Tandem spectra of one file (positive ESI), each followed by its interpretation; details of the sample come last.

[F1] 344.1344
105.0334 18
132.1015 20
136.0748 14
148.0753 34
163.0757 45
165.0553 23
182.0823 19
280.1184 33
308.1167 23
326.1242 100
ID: The ion is C15H22NO8+. RT 0.6 min.

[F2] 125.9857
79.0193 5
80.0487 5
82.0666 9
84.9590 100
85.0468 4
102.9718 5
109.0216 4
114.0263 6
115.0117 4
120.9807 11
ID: Likely calcium adduct ion: CaC3H4NO2+. RT 0.7 min.

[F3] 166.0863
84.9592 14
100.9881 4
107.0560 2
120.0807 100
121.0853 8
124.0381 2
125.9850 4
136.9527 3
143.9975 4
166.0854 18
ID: Likely formula C9H11NO2 ([M+H]+, ion C9H12NO2+). This scan alone may not settle the call. RT 0.9 min.
Peak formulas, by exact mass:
120.0807 C8H10N+
166.0854 C9H12NO2+ (precursor)
Structure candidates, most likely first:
Cinnamic acid, O=C(O)C=Cc1ccccc1 as [M+NH4]+ 0.12
Phenylalanine, NC(Cc1ccccc1)C(=O)O as [M+H]+ 0.04
not listed 0.84

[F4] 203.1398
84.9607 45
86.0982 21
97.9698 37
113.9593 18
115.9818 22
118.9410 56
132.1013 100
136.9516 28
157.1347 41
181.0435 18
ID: The ion is C9H19N2O3+. This scan alone may not settle the call. Some main peaks are unassigned, so the spectrum may be mixed. RT 1.0 min.

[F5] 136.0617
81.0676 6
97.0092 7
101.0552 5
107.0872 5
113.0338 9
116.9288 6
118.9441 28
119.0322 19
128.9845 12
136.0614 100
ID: Best ion formula, uncertain: C5H6N5+. RT 1.0 min.

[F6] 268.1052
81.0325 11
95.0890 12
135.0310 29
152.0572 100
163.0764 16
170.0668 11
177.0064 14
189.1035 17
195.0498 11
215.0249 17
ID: [M+H]+ of C10H13N5O4; best candidate, uncertain: 2'-Deoxyguanosine, N=c1nc(O)c2ncn(C3CC(O)C(CO)O3)c2[nH]1. This scan alone may not settle the call. RT 1.3 min.
Peak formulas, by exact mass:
81.0325 C5H5O+
135.0310 C7H5NO2+•
152.0572 C5H6N5O+
170.0668 C5H8N5O2+
Structure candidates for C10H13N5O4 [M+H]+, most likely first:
2'-Deoxyguanosine, N=c1nc(O)c2ncn(C3CC(O)C(CO)O3)c2[nH]1 0.52
Nc1nc(=O)c2ncn(C3OC(CO)CC3O)c2[nH]1 0.03
not listed 0.45

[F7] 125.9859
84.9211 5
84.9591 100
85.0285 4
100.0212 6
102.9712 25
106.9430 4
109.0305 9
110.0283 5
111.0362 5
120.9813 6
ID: Likely calcium adduct ion: CaC3H4NO2+. RT 1.6 min.

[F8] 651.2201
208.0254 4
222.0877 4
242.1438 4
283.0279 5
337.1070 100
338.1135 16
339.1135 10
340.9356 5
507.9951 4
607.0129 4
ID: Best ion formula, uncertain: C36H36NaO10+. RT 1.6 min.
Peak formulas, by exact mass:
337.1070 C20H17O5+
338.1135 C20H18O5+•

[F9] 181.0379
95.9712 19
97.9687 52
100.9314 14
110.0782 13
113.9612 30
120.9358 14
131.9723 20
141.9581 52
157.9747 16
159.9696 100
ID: Likely inorganic or metal-containing ion. RT 2.1 min.

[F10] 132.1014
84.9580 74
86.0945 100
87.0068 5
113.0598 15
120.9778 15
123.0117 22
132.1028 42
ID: Best ion formula, uncertain: C6H14NO2+. This scan alone may not settle the call. RT 2.2 min.

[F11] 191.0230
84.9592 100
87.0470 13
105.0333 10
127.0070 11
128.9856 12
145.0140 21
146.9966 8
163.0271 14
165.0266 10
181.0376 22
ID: Losses from the precursor: CO to 163.0271, CH2O2 + H2O to 127.0070. RT 2.3 min.

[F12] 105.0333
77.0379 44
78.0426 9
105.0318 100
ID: The ion is C7H5O+. This scan alone may not settle the call. RT 2.4 min.
Peak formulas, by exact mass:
77.0379 C6H5+
Structure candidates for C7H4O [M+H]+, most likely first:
hepta-2,4,6-triyn-1-ol, C#CC#CC#CCO 0.14
bicyclo[4.1.0]hepta-1,3,5-trien-7-one, O=c1c2ccccc12 0.03
not listed 0.83

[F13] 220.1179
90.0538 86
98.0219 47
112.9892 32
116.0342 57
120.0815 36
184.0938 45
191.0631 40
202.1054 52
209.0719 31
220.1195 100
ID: Small ions: 116.0342 C4H6NO3+. RT 2.5 min.

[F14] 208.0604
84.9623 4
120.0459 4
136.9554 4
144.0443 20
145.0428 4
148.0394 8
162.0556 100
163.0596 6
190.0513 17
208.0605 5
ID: The ion is C10H10NO4+. This scan alone may not settle the call. RT 2.5 min.

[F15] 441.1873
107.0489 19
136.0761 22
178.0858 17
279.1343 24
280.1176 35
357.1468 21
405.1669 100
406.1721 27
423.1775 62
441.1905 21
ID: Best ion formula, uncertain: C20H29N2O9+. This scan alone may not settle the call. RT 2.6 min.

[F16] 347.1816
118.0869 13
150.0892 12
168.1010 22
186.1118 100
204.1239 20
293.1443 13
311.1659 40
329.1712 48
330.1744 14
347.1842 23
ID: Best ion formula, uncertain: C15H27N2O7+. This scan alone may not settle the call. RT 2.6 min.
Peak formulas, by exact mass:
118.0869 C5H12NO2+
168.1010 C9H14NO2+
186.1118 C9H16NO3+
347.1842 C15H27N2O7+ (precursor)

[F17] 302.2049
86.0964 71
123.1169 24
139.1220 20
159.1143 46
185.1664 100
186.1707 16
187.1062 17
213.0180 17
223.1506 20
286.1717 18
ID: Small ions: 86.0964 C5H12N+. Commonly read as 86.0964 (leucine or isoleucine immonium), though other structures fit. RT 2.6 min.

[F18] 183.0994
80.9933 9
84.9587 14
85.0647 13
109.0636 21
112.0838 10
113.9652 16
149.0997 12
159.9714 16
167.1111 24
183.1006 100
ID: Small ions: 85.0647 C5H9O+. RT 2.7 min.

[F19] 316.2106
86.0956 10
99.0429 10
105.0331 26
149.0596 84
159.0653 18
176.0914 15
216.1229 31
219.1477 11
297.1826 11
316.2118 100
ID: [M+H]+ of C16H29NO5; a weak lead is COC(=O)CCC(=O)OCCN1C(C)(C)CC(O)CC1(C)C or something close to it. RT 2.7 min.
Peak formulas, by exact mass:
86.0956 C5H12N+
99.0429 C5H7O2+
105.0331 C7H5O+
149.0596 C9H9O2+
159.0653 C7H11O4+
176.0914 C7H14NO4+
216.1229 C10H18NO4+
316.2118 C16H30NO5+ (precursor)
Structure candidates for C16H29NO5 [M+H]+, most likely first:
COC(=O)CCC(=O)OCCN1C(C)(C)CC(O)CC1(C)C 0.41
C=C(CC(=O)OC)OOCCN1C(C)(C)CC(O)CC1(C)C 0.07
COC(=O)CCC(=O)OCCN1C(C)(C)CCC(O)C1(C)C 0.05
not listed 0.47

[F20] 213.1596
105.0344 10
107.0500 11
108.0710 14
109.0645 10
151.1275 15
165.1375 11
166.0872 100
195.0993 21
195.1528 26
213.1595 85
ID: Best ion formula, uncertain: C11H21N2O2+. RT 2.7 min.

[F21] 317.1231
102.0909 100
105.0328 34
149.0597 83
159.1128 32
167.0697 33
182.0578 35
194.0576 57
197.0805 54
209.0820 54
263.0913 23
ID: Losses from the precursor: 3 H2O to 263.0913. Small ions: 159.1128 C7H15N2O2+, 102.0909 C5H12NO+. RT 2.7 min.

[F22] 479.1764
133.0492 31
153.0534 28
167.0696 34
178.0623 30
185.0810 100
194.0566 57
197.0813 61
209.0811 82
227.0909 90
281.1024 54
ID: Likely Kelampayoside A, COc1cc(OC2OC(COC3OCC(O)(CO)C3O)C(O)C(O)C2O)cc(OC)c1OC or a close isomer (C20H30O13, [M+H]+). RT 2.7 min.
Peak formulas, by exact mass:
133.0492 C5H9O4+
153.0534 C8H9O3+
167.0696 C9H11O3+
178.0623 C10H10O3+•
185.0810 C9H13O4+
194.0566 C10H10O4+•
197.0813 C10H13O4+
209.0811 C11H13O4+
227.0909 C11H15O5+
Structure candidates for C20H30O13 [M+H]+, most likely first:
Kelampayoside A, COc1cc(OC2OC(COC3OCC(O)(CO)C3O)C(O)C(O)C2O)cc(OC)c1OC 0.24
COc1cc(OC2OC(COC3OCC(O)C(O)C3O)C(O)C(O)C2O)cc(OC)c1OC 0.03
not listed 0.73

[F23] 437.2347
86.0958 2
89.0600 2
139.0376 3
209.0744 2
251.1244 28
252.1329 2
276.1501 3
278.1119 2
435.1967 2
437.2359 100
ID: Best ion formula, uncertain: C18H38NaO10+. Another ion of the same compound would help confirm this. RT 2.8 min.

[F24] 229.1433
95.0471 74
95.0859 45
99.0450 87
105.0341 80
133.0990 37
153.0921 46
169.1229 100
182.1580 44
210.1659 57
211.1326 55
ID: Losses from the precursor: H2O to 211.1326, C2H4O2 to 169.1229. RT 2.8 min.

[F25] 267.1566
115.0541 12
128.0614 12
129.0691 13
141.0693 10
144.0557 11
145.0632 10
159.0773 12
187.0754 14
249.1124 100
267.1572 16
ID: Small ions: 144.0557 C8H6N3+. RT 2.9 min.

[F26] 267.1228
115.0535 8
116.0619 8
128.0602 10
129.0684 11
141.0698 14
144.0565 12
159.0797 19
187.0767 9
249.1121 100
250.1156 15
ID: Likely formula C14H18O5 ([M+H]+, ion C14H19O5+). This scan alone may not settle the call. RT 2.9 min.
Peak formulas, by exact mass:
115.0535 C9H7+
141.0698 C11H9+
144.0565 C10H8O+•
159.0797 C11H11O+
249.1121 C14H17O4+

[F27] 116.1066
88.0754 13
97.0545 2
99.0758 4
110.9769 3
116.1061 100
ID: Best ion formula, uncertain: C6H14NO+. RT 2.9 min.
Peak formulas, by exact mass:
88.0754 C4H10NO+
116.1061 C6H14NO+ (precursor)

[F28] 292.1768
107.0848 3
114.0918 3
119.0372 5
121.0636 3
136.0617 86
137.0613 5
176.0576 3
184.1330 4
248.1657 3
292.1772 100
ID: Candidate ion formulas, none certain: C14H22N5O2+, score 0.19. Small ions: 136.0617 C5H6N5+. Commonly read as 136.0617 (protonated adenine), though other structures fit. RT 2.9 min.

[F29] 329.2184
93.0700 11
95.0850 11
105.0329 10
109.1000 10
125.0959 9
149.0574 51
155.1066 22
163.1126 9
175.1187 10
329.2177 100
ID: Likely formula C15H28N4O4 ([M+H]+, ion C15H29N4O4+). This scan alone may not settle the call. RT 2.9 min.
Peak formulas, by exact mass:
93.0700 C7H9+
95.0850 C7H11+
105.0329 C7H5O+
109.1000 C8H13+
125.0959 C8H13O+
149.0574 C7H7N3O+•
155.1066 C9H15O2+
175.1187 C6H15N4O2+
329.2177 C15H29N4O4+ (precursor)

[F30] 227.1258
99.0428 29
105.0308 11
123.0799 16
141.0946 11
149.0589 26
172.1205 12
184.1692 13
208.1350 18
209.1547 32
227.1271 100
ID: Small ions: 123.0799 C8H11O+. RT 2.9 min.

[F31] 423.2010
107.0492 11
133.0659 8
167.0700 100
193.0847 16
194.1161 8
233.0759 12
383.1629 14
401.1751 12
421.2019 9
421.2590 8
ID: Likely formula C22H30O8 ([M+H]+, ion C22H31O8+). RT 3.0 min.
Peak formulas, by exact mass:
107.0492 C7H7O+
167.0700 C9H11O3+
193.0847 C11H13O3+
Structure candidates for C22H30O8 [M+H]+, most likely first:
5,5'-Dimethoxysecoisolariciresinol, COc1cc(CC(CO)C(CO)Cc2cc(OC)c(O)c(OC)c2)cc(OC)c1O 0.32
COc1ccc(C(O)C(CO)C(CO)C(O)c2ccc(OC)c(OC)c2)cc1OC 0.05
not listed 0.63

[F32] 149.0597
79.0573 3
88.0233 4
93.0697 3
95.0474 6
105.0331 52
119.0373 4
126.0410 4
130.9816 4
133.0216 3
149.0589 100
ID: Likely formula C9H8O2 ([M+H]+, ion C9H9O2+). RT 3.1 min.
Peak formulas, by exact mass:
93.0697 C7H9+
105.0331 C7H5O+
149.0589 C9H9O2+ (precursor)
Structure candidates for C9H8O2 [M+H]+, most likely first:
Cinnamic acid, O=C(O)C=Cc1ccccc1 0.13
Vinyl benzoate, C=COC(=O)c1ccccc1 0.13
not listed 0.74

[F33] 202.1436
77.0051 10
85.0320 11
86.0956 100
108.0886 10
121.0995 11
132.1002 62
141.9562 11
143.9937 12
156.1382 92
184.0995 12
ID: Likely formula C10H19NO3 ([M+H]+, ion C10H20NO3+). RT 3.1 min.
Peak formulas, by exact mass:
86.0956 C5H12N+
156.1382 C9H18NO+
Structure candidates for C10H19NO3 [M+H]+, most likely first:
N-butyryl-isoleucine, CCCC(=O)NC(C(=O)O)C(C)CC 0.15
3-methyl-2-(2-methylpropanoylamino)pentanoic acid, CCC(C)C(NC(=O)C(C)C)C(=O)O 0.07
not listed 0.78

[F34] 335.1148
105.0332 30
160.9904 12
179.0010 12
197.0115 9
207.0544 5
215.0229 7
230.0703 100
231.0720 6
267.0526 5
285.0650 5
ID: Likely metal adduct ion. RT 3.2 min.

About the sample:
Source: Homo sapiens
MS platform: maXis
Preparation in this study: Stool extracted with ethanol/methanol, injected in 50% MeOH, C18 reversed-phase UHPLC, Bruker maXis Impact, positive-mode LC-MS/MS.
Material: stool
Extract: ethanol extraction
Recent antibiotic use: <6 months
Data set: CMI - UVA Fecal Metabolomics 10.11.2018
